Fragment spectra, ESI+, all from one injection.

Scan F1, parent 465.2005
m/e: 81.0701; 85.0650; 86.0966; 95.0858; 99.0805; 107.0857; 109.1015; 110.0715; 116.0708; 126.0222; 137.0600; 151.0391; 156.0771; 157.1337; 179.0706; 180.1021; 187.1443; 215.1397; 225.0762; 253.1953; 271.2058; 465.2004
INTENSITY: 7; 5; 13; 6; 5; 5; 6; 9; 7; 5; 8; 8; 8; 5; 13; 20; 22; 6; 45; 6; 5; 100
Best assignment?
Likely formula C24H30N2O6 ([M+Na]+, ion C24H30N2NaO6+). Class: Cinnamic acids and derivatives. This ion alone may not settle the call. Retention 187 s.
Peak assignments: 81.0701 C6H9+; 85.0650 C5H9O+; 86.0966 C5H12N+; 95.0858 C7H11+; 99.0805 C6H11O+; 107.0857 C8H11+; 109.1015 C8H13+; 116.0708 C5H10NO2+; 137.0600 C8H9O2+; 151.0391 C8H7O3+; 157.1337 C8H17N2O+; 179.0706 C10H11O3+; 180.1021 C10H14NO2+; 187.1443 C9H19N2O2+; 215.1397 C10H19N2O3+; 225.0762 C11H13O5+; 253.1953 C19H25+; 271.2058 C19H27O+ (loss of C5H3N2NaO5); 465.2004 precursor

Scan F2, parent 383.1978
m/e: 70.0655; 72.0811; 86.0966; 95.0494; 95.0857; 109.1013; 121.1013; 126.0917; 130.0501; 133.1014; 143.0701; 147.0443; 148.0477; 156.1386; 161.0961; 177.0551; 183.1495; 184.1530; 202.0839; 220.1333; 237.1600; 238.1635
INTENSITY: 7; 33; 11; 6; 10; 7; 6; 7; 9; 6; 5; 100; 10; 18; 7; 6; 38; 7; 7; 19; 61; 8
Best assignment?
Likely formula C22H26N2O4 ([M+H]+, ion C22H27N2O4+). Class: Cinnamic acids and derivatives. This scan alone may not settle the call. Retention 183 s.
Peak assignments: 70.0655 C4H8N+; 72.0811 C4H10N+; 86.0966 C5H12N+; 95.0494 C6H7O+; 95.0857 C7H11+; 109.1013 C8H13+; 121.1013 C9H13+; 126.0917 C7H12NO+; 130.0501 C5H8NO3+; 133.1014 C10H13+; 143.0701 C7H11O3+; 147.0443 C9H7O2+; 156.1386 C9H18NO+; 161.0961 C11H13O+; 177.0551 C10H9O3+; 183.1495 C10H19N2O+; 220.1333 C13H18NO2+ (loss of C9H9NO2); 237.1600 C13H21N2O2+ (loss of C9H6O2)
Ranked candidates for C22H26N2O4 [M+H]+: O=C(C=Cc1ccc(O)cc1)NCCCCNC(=O)CCc1ccc(O)cc1 (in silico), p=13%; none of these, p=87%

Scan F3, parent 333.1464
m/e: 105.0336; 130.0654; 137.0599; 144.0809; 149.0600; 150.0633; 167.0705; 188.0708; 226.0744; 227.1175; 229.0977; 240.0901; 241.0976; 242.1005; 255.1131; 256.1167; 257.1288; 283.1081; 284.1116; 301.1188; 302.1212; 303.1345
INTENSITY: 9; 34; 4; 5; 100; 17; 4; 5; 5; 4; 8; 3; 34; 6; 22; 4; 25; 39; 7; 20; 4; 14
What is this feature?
Small ions: 144.0809 C10H10N+, 130.0654 C9H8N+. Retention 184 s.

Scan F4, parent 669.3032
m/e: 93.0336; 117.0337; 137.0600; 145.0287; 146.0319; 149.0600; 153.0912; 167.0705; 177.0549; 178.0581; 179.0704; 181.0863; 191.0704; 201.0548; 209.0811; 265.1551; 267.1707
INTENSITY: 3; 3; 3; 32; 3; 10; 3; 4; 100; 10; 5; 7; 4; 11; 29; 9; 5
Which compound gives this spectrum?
Tentative composition C35H45N2O11+. Retention 182 s.
Peak assignments: 145.0287 C9H5O2+; 149.0600 C9H9O2+; 167.0705 C9H11O3+; 177.0549 C10H9O3+; 179.0704 C10H11O3+; 181.0863 C10H13O3+; 201.0548 C12H9O3+; 209.0811 C11H13O4+; 265.1551 C14H21N2O3+; 267.1707 C14H23N2O3+

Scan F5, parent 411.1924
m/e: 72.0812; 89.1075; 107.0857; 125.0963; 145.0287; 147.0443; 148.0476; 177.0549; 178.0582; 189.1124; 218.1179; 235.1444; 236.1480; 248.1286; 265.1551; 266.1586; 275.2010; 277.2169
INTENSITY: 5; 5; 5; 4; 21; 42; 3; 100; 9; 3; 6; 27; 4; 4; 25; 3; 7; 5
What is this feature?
[M+H]+ of C23H26N2O5, probably COc1cc(C=CC(=O)NCCCCNC(=O)C=Cc2ccc(O)cc2)ccc1O. Class: Cinnamic acids and derivatives. Retention 188 s.
Peak assignments: 72.0812 C4H10N+; 89.1075 C4H13N2+; 107.0857 C8H11+; 145.0287 C9H5O2+; 147.0443 C9H7O2+ coumaroyl acylium; 177.0549 C10H9O3+ feruloyl acylium; 218.1179 C13H16NO2+ (*CCCCNC(=O)C=Cc1ccc(O)cc1); 235.1444 C13H19N2O2+ (*NCCCCNC(=O)C=Cc1ccc(O)cc1); 265.1551 C14H21N2O3+ (loss of C9H6O2)
Ranked candidates for C23H26N2O5 [M+H]+: COc1cc(C=CC(=O)NCCCCNC(=O)C=Cc2ccc(O)cc2)ccc1O, p=71%; Coumaroyl feruloylputrescine, COc1cc(C=CC(=O)N(CCCCN)C(=O)C=Cc2ccc(O)cc2)ccc1O, p=4%; none of these, p=25%

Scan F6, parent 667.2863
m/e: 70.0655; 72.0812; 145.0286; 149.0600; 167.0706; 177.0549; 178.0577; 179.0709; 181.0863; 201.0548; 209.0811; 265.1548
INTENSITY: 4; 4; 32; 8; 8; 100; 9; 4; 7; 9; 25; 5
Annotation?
Tentative composition C35H43N2O11+. This scan alone may not settle the call. Retention 189 s.
Peak assignments: 70.0655 C4H8N+; 145.0286 C9H5O2+; 149.0600 C9H9O2+; 167.0706 C9H11O3+; 177.0549 C10H9O3+; 181.0863 C10H13O3+; 201.0548 C12H9O3+; 209.0811 C11H13O4+; 265.1548 C14H21N2O3+

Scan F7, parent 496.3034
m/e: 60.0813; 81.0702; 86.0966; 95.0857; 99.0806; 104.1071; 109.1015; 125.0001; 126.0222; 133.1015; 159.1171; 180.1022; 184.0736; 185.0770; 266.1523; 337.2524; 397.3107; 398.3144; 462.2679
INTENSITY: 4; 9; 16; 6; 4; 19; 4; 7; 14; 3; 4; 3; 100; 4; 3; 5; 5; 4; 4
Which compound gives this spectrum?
Likely formula C23H46NO8P ([M+H]+, ion C23H47NO8P+). Class: Glycerophospholipids. Retention 189 s.
Peak assignments: 60.0813 C3H10N+; 81.0702 C6H9+; 86.0966 C5H12N+; 95.0857 C7H11+; 99.0806 C6H11O+; 104.1071 C5H14NO+; 125.0001 C2H6O4P+; 184.0736 C5H15NO4P+

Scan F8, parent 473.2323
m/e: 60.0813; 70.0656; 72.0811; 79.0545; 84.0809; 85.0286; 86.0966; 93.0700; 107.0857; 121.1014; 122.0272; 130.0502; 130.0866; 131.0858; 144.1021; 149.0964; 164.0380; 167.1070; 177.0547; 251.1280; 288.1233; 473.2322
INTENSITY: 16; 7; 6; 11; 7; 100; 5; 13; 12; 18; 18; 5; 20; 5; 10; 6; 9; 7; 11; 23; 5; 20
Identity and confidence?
Tentative composition C22H37N2O7S+. Retention 182 s.
Peak assignments: 60.0813 C3H10N+; 70.0656 C4H8N+; 72.0811 C4H10N+; 79.0545 C6H7+; 84.0809 C5H10N+; 85.0286 C4H5O2+; 86.0966 C5H12N+; 93.0700 C7H9+; 107.0857 C8H11+; 121.1014 C9H13+; 122.0272 C3H8NO2S+; 130.0502 C5H8NO3+; 130.0866 C6H12NO2+; 131.0858 C10H11+; 144.1021 C7H14NO2+; 149.0964 C10H13O+; 164.0380 C5H10NO3S+; 167.1070 C10H15O2+; 177.0547 C10H9O3+; 251.1280 C14H19O4+; 473.2322 precursor
Ranked candidates for C22H36N2O7S [M+H]+: CCC=CCC=CC(CC(=O)OC(CC(=O)[O-])C[N+](C)(C)C)SCC(NC(C)=O)C(=O)O (in silico), p=13%; none of these, p=87%

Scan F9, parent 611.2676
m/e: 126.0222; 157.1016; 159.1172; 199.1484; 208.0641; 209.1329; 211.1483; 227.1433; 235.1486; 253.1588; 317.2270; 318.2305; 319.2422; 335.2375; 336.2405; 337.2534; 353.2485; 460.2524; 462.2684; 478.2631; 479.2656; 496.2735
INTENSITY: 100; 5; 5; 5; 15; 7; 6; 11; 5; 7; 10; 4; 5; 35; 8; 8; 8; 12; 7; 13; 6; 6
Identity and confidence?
Likely formula C26H43NO10S2 ([M+NH4]+, ion C26H47N2O10S2+). Retention 184 s.
Peak assignments: 126.0222 C2H8NO3S+; 157.1016 C12H13+; 159.1172 C12H15+; 199.1484 C15H19+; 208.0641 C7H14NO4S+; 211.1483 C16H19+; 227.1433 C16H19O+; 353.2485 C24H33O2+
Ranked candidates for C26H43NO10S2 [M+NH4]+: CC(CCC(=O)NCCS(=O)(=O)O)C1CCC2C3C(O)C=C4CC(OS(=O)(=O)O)CCC4(C)C3CC(O)C12C, p=14%; CC(CCC(=O)NCCS(=O)(=O)O)C1CCC2C3C(OS(=O)(=O)O)CC4CC(=O)CCC4(C)C3CC(O)C12C (in silico), p=6%; CC(CCC(=O)NCCS(=O)(=O)O)C1CCC2C3C(O)CC4CC(=O)CCC4(C)C3CC(OS(=O)(=O)O)C12C (in silico), p=3%; none of these, p=77%

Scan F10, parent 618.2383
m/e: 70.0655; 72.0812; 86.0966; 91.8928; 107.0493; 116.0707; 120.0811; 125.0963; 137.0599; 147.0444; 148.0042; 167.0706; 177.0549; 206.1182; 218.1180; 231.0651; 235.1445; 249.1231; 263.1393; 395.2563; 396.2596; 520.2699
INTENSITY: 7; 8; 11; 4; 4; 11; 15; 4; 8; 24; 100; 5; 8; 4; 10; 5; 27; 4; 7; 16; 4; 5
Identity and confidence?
Likely formula C26H45NO10S2 ([M+Na]+, ion C26H45NNaO10S2+). Class: Steroids and steroid derivatives. This scan alone may not settle the call. Retention 188 s.
Peak assignments: 70.0655 C4H8N+; 72.0812 C4H10N+; 86.0966 C5H12N+; 116.0707 C5H10NO2+; 120.0811 C8H10N+; 125.0963 C8H13O+; 137.0599 C8H9O2+; 147.0444 C9H7O2+; 167.0706 C9H11O3+; 177.0549 C10H9O3+; 206.1182 C12H16NO2+; 218.1180 C13H16NO2+; 231.0651 C13H11O4+; 520.2699 C26H43NNaO6S+ (loss of H2O4S)
Ranked candidates for C26H45NO10S2 [M+Na]+: 3-Sulfocholyltaurine, CC(CCC(=O)NCCS(=O)(=O)O)C1CCC2C3C(O)CC4CC(OS(=O)(=O)O)CCC4(C)C3CC(O)C12C, p=8%; CC(CCC(=O)NCCS(=O)(=O)O)C1CCC2C3C(OS(=O)(=O)O)C(O)C4CC(O)CCC4(C)C3CCC12C, p=4%; CC(CCC(=O)NCCS(=O)(=O)O)C1CCC2C3C(OS(=O)(=O)O)CC4CC(O)CCC4(C)C3CC(O)C12C, p=3%; none of these, p=85%

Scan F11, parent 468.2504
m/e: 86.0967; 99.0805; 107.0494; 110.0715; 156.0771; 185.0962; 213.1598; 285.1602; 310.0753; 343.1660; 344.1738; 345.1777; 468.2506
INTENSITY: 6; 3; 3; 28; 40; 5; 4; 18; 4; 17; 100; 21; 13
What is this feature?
Small ions: 156.0771 C6H10N3O2+, 110.0715 C5H8N3+, 86.0967 C5H12N+. Formula candidates: C26H34N3O5+ (84% of fragment height). Retention 184 s.

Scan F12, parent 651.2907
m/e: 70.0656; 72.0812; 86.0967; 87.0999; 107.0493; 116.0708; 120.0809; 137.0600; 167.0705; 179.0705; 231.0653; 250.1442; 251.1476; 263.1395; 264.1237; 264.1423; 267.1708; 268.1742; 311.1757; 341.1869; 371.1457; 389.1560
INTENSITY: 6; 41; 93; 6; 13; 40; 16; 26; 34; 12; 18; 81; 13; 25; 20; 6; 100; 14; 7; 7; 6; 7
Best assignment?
Small ions: 167.0705 C9H11O3+, 137.0600 C8H9O2+, 120.0809 C8H10N+, 116.0708 C5H10NO2+, 107.0493 C7H7O+, 86.0967 C5H12N+, 72.0812 C4H10N+, 70.0656 C4H8N+. Retention 186 s.

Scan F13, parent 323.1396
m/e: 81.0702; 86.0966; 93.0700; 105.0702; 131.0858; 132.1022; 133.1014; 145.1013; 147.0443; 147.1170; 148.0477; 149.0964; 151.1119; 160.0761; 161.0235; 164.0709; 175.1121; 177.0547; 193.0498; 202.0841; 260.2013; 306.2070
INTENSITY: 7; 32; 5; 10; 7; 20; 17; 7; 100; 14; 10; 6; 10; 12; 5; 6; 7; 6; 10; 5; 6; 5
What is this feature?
Likely N-(p-Coumaroyl) serotonin, O=C(C=Cc1ccc(O)cc1)NCCc1c[nH]c2ccc(O)cc12 or a close isomer (C19H18N2O3, [M+H]+). Retention 188 s.
Peak assignments: 81.0702 C6H9+; 86.0966 C5H12N+; 93.0700 C7H9+; 105.0702 C8H9+; 131.0858 C10H11+ (loss of C9H8N2O3); 133.1014 C10H13+ (loss of C9H6N2O3); 145.1013 C11H13+ (loss of C8H6N2O3); 147.0443 C9H7O2+ (loss of C10H12N2O); 147.1170 C11H15+ (loss of C8H4N2O3); 149.0964 C10H13O+ (loss of C9H6N2O2); 160.0761 C10H10NO+ (loss of C9H9NO2); 161.0235 C9H5O3+ (loss of C10H14N2); 164.0709 C9H10NO2+ (loss of C10H9NO); 175.1121 C12H15O+ (loss of C7H4N2O2); 177.0547 C10H9O3+ (loss of C9H10N2)
Ranked candidates for C19H18N2O3 [M+H]+: N-(p-Coumaroyl) serotonin, O=C(C=Cc1ccc(O)cc1)NCCc1c[nH]c2ccc(O)cc12, p=27%; none of these, p=73%

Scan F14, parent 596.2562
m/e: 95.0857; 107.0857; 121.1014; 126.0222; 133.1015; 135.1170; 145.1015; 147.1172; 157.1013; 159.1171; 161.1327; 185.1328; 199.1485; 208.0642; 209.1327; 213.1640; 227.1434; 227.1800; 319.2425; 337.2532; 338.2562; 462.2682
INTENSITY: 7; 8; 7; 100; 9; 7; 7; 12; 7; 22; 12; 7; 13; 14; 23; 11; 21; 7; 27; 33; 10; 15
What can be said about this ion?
Tentatively 3-Sulfocholyltaurine, CC(CCC(=O)NCCS(=O)(=O)O)C1CCC2C3C(O)CC4CC(OS(=O)(=O)O)CCC4(C)C3CC(O)C12C or a related isomer (C26H45NO10S2, [M+H]+). Class: Steroids and steroid derivatives. Retention 182 s.
Peak assignments: 95.0857 C7H11+; 107.0857 C8H11+; 121.1014 C9H13+; 126.0222 C2H8NO3S+; 133.1015 C10H13+; 135.1170 C10H15+; 145.1015 C11H13+; 147.1172 C11H15+; 157.1013 C12H13+; 159.1171 C12H15+; 161.1327 C12H17+; 185.1328 C14H17+; 199.1485 C15H19+; 208.0642 C7H14NO4S+; 209.1327 C16H17+; 213.1640 C16H21+; 227.1434 C16H19O+; 227.1800 C17H23+; 319.2425 C24H31+; 337.2532 C24H33O+
Ranked candidates for C26H45NO10S2 [M+H]+: CC(CCC(=O)NCCS(=O)(=O)O)C1CCC2C3C(OS(=O)(=O)O)CC4CC(O)CCC4(C)C3CC(O)C12C, p=10%; 3-Sulfocholyltaurine, CC(CCC(=O)NCCS(=O)(=O)O)C1CCC2C3C(O)CC4CC(OS(=O)(=O)O)CCC4(C)C3CC(O)C12C, p=7%; none of these, p=83%

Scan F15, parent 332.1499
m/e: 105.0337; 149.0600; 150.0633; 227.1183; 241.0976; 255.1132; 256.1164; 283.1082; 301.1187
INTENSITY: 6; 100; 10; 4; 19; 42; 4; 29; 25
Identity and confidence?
Tentative composition C18H22NO5+. Much of the strong signal is not assigned to this ion. Retention 188 s.

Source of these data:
Source: Mus musculus
Instrument: Q Exactive
Material: feces
Method: C18 positive mode DDA Q Exactive
Project: Maternal Infant Mouse Antibiotics
Accession: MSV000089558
